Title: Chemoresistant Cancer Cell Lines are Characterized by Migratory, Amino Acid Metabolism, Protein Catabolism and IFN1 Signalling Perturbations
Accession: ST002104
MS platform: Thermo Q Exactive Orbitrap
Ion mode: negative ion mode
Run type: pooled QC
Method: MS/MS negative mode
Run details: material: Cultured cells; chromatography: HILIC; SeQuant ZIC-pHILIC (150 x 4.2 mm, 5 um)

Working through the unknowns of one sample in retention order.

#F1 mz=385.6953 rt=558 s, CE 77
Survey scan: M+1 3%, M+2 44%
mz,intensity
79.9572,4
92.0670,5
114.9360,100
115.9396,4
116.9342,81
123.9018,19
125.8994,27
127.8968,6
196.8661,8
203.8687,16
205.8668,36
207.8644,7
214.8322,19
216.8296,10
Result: Reads as inorganic or metal-containing ion.

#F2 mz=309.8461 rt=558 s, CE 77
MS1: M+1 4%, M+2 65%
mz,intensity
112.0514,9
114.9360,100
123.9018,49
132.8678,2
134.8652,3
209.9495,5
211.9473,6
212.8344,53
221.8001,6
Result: Reads as inorganic or metal-containing ion.

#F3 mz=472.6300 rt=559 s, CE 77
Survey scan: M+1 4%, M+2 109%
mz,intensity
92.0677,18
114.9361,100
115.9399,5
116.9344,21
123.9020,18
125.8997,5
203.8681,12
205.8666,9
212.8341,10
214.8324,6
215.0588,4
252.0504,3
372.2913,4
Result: Reads as inorganic or metal-containing ion.

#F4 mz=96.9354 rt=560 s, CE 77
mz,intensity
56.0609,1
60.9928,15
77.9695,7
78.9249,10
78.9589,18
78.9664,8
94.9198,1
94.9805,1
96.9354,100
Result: Reads as inorganic or metal-containing ion. The spectrum may be mixed.

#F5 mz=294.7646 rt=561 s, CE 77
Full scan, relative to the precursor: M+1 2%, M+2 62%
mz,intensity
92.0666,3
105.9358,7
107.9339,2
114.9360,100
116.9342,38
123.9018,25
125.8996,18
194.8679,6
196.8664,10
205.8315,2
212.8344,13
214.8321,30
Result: Reads as inorganic or metal-containing ion.

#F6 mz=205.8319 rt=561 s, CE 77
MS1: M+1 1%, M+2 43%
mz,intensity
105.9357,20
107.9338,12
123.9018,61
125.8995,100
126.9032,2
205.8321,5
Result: Reads as inorganic or metal-containing ion.

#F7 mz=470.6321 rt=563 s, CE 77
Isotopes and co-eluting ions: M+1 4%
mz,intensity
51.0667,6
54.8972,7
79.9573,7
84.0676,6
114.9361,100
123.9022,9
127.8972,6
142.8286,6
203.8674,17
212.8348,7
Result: Reads as inorganic or metal-containing ion.

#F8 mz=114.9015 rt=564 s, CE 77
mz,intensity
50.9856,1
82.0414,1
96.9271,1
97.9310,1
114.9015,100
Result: Reads as inorganic or metal-containing ion.

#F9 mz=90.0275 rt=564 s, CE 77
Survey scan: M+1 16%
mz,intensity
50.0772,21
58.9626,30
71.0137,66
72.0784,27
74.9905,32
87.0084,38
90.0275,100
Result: Best ion formula, uncertain: C3H5O3-. What was isolated is the M+1 isotope of that ion.

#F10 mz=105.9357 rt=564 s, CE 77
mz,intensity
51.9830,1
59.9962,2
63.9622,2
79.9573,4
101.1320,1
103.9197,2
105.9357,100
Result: Reads as inorganic or metal-containing ion.

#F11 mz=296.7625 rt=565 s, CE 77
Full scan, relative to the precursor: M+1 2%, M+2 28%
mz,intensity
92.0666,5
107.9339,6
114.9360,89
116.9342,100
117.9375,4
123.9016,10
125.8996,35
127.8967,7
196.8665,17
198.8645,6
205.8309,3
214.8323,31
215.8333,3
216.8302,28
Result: Reads as inorganic or metal-containing ion.

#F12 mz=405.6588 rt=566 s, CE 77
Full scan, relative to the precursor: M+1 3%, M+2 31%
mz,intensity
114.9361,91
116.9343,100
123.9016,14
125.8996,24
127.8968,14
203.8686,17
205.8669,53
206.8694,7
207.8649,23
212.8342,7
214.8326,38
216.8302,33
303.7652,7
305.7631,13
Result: Reads as inorganic or metal-containing ion.

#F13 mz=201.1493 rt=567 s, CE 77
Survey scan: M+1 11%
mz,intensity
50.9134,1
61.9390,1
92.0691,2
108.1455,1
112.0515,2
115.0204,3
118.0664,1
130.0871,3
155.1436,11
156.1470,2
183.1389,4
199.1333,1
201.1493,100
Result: Precursor loses H2O to 183.1389, CH2O2 to 155.1436. Candidate ion formulas, none certain: C11H21O3- (37% of fragment height). If C11H21O3-: fragments: 183.1389 C11H19O2-, 155.1436 C10H19O-. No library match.

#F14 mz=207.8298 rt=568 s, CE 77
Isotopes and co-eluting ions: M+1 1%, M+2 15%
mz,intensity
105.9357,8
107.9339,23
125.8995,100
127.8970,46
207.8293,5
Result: Reads as inorganic or metal-containing ion.

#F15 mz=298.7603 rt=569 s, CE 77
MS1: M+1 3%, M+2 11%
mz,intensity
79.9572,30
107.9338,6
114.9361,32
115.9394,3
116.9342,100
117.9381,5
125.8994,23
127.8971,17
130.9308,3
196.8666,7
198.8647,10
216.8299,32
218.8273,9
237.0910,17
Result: Reads as inorganic or metal-containing ion.

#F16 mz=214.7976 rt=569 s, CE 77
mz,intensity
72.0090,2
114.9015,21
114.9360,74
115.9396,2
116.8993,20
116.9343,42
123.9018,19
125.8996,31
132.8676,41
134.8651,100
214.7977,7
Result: Reads as inorganic or metal-containing ion. The spectrum may be mixed.

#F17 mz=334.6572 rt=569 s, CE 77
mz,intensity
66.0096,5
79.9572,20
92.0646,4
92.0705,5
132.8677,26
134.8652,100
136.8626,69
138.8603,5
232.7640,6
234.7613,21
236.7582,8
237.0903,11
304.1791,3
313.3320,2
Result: Reads as inorganic or metal-containing ion.

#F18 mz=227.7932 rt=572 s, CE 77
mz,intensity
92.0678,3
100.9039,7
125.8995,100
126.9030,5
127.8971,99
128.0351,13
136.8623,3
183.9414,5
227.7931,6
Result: Reads as inorganic or metal-containing ion.

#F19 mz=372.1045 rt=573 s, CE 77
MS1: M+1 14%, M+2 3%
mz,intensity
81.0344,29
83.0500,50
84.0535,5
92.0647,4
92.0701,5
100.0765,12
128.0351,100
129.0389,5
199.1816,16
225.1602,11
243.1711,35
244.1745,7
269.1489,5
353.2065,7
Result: Formula: undetermined. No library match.

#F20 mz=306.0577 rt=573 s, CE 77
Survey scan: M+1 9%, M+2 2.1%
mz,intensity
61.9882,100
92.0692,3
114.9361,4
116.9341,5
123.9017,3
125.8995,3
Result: Candidate ion formulas, none certain: C9H12N3O9- (47% of fragment height). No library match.

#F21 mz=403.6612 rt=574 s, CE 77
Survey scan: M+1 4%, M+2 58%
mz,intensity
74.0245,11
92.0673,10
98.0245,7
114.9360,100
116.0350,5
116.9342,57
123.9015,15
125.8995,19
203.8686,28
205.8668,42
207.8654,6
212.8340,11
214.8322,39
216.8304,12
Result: Reads as inorganic or metal-containing ion.

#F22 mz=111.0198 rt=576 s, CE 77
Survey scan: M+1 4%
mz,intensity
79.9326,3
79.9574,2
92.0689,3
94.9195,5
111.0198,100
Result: Composition C4H3N2O2-; not identified further.

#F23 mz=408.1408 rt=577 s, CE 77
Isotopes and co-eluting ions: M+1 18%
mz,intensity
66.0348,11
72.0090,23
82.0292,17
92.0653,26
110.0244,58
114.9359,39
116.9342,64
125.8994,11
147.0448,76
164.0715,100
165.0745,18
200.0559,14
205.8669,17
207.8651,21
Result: Formula: undetermined. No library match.

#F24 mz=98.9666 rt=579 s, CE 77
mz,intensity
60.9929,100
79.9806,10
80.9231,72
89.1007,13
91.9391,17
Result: Reads as inorganic or metal-containing ion.

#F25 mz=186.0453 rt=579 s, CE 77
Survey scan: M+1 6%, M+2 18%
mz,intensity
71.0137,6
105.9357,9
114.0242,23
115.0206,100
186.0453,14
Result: Formula: undetermined. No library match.

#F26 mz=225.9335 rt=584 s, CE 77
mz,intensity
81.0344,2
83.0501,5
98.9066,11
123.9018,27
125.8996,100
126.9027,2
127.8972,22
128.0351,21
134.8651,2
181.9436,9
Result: Reads as inorganic or metal-containing ion. The spectrum may be mixed.

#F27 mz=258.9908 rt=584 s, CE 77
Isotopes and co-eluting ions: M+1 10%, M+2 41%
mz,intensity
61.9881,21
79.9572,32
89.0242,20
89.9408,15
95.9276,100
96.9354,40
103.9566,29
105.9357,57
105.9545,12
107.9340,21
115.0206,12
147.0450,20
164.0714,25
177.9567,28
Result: Reads as inorganic or metal-containing ion.

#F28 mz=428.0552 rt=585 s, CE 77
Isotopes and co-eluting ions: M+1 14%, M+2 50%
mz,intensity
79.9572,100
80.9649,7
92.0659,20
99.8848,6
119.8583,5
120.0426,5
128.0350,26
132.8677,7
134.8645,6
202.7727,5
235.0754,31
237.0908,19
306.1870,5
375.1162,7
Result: Candidate ion formulas, none certain: C19H14N3O7S- (58% of fragment height). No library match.

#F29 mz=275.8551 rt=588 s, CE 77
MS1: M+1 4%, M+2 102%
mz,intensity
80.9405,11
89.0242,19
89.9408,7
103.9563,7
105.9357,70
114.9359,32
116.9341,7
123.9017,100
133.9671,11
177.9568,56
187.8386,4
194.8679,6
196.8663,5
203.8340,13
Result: Reads as inorganic or metal-containing ion.
